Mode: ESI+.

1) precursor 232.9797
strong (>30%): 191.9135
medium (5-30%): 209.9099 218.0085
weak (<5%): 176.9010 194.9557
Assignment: Reads as inorganic or metal-containing ion. Confidence 0.80. The spectrum may be mixed. tR 1732 s. Collision energy 35.

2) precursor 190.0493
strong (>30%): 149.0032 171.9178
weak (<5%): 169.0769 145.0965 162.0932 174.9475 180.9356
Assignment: Ion formula probably C10H8NO3+. This scan alone may not settle the call. Some main peaks are unassigned, so the spectrum may be mixed. The spectrum may be mixed. tR 1730 s. Collision energy 35.

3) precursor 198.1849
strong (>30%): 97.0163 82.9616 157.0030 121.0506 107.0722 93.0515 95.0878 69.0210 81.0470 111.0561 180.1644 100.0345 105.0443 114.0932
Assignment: Ion formula probably C12H24NO+. Some main peaks are unassigned, so the spectrum may be mixed. The spectrum may be mixed. tR 1723 s. Collision energy 35.

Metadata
Instrument: LTQ-FT (Thermo Fisher Scientific)
This injection: blank or medium control
Project: LC-MS analysis of parsley
